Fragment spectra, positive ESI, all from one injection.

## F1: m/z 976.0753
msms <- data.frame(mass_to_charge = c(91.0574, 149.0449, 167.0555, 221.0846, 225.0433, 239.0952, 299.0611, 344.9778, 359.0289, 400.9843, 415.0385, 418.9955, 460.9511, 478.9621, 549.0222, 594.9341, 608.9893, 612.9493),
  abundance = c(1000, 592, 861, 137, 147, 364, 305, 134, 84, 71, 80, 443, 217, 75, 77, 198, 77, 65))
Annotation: Reads as siloxane background ion. tR 688 s.

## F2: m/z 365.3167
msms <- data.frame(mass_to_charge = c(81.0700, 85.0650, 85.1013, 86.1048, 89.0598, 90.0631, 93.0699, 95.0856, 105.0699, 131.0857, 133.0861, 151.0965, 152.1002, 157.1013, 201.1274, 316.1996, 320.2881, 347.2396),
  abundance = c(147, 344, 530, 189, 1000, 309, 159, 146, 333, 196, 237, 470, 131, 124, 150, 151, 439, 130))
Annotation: Low-mass fragments fit 157.1013 C12H13+, 151.0965 C6H15O4+, 133.0861 C6H13O3+, 131.0857 C10H11+, 105.0699 C8H9+, 95.0856 C7H11+, 93.0699 C7H9+, 89.0598 C4H9O2+, 85.1013 C6H13+, 85.0650 C5H9O+, 81.0700 C6H9+. tR 660 s.

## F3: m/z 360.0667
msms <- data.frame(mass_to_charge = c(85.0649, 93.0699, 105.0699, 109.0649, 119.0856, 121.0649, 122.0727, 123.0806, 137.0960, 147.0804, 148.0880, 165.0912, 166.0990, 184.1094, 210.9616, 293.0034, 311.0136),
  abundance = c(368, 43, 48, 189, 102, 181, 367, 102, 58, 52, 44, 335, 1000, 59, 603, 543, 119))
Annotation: Low-mass fragments fit 137.0960 C9H13O+, 123.0806 C8H11O+, 121.0649 C8H9O+, 119.0856 C9H11+, 109.0649 C7H9O+, 85.0649 C5H9O+. Formula candidates: C16H19KNO4S+ (score 0.12, explains 100%). tR 411 s.

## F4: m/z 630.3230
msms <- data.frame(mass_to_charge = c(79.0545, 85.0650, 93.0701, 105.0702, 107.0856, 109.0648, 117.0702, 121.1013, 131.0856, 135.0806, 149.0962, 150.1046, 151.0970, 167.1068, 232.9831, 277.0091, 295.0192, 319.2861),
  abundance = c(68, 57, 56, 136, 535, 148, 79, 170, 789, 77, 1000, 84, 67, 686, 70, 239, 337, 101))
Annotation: Low-mass fragments fit 167.1068 C10H15O2+, 151.0970 C6H15O4+, 149.0962 C10H13O+, 135.0806 C9H11O+, 131.0856 C10H11+, 121.1013 C9H13+, 117.0702 C9H9+, 109.0648 C7H9O+, 107.0856 C8H11+, 105.0702 C8H9+, 93.0701 C7H9+, 85.0650 C5H9O+, 79.0545 C6H7+. tR 739 s.

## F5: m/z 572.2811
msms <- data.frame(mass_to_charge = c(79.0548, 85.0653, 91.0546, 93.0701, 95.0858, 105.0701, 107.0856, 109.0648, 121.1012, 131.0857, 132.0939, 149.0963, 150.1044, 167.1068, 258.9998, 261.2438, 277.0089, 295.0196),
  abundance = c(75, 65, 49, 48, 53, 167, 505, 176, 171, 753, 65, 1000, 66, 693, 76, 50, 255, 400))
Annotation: Low-mass fragments fit 167.1068 C10H15O2+, 149.0963 C10H13O+, 131.0857 C10H11+, 121.1012 C9H13+, 109.0648 C7H9O+, 107.0856 C8H11+, 105.0701 C8H9+, 95.0858 C7H11+, 85.0653 C5H9O+. tR 730 s.

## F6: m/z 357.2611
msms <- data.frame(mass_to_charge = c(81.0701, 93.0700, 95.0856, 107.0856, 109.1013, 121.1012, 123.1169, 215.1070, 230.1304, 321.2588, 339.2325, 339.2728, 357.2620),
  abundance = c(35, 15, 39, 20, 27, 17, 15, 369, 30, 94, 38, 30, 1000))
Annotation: Tentative composition C18H38NaO5+. Another ion of the same compound would help confirm this. tR 628 s.

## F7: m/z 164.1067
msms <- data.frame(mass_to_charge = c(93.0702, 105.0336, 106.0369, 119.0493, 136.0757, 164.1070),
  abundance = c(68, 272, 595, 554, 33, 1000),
  annotation = c("C7H9+ loss of C3H5NO", "C7H5O+ loss of C3H9N", NA, "C8H7O+ loss of C2H7N", "C8H10NO+ loss of C2H4", "C10H14NO+ precursor"))
Annotation: Ion formula C10H14NO+; adduct and structure open. Class: Benzene and substituted derivatives. tR 479 s.

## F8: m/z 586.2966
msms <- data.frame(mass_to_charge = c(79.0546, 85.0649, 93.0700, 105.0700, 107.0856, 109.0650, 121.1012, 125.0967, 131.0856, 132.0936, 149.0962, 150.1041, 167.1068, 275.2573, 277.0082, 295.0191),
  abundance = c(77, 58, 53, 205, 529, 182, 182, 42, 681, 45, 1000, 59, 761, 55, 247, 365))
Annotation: Low-mass fragments fit 167.1068 C10H15O2+, 149.0962 C10H13O+, 131.0856 C10H11+, 121.1012 C9H13+, 109.0650 C7H9O+, 107.0856 C8H11+, 105.0700 C8H9+, 93.0700 C7H9+, 85.0649 C5H9O+, 79.0546 C6H7+. Formula candidates: C27H44N3O11+ (score 0.32, explains 89%). tR 745 s.

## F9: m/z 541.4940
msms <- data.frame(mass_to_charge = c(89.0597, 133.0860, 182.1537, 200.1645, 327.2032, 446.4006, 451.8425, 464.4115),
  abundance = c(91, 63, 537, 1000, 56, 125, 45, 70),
  annotation = c(NA, NA, "C11H20NO+", "C11H22NO2+", NA, "C29H52NO2+ loss of C3H13NO2", NA, NA))
Annotation: Tentative composition C32H65N2O4+. tR 712 s.

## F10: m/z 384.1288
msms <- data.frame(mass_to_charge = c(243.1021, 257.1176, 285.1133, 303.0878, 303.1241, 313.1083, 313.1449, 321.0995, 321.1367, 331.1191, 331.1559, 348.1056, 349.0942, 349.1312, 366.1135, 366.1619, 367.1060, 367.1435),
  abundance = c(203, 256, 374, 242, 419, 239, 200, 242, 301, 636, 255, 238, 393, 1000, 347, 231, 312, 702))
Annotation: Tentative composition C17H22NO9+. Another ion of the same compound would help confirm this. tR 182 s.

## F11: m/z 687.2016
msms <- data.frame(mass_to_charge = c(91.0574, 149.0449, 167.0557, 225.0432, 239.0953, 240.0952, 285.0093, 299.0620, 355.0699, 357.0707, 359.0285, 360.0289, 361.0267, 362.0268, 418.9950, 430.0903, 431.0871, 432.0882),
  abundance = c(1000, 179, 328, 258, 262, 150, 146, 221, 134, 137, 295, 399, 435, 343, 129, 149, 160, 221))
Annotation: Low-mass fragments fit 149.0449 C5H9O5+. tR 703 s.

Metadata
Source given for the study: environmental samples
Acquired on: Q Exactive
Preparation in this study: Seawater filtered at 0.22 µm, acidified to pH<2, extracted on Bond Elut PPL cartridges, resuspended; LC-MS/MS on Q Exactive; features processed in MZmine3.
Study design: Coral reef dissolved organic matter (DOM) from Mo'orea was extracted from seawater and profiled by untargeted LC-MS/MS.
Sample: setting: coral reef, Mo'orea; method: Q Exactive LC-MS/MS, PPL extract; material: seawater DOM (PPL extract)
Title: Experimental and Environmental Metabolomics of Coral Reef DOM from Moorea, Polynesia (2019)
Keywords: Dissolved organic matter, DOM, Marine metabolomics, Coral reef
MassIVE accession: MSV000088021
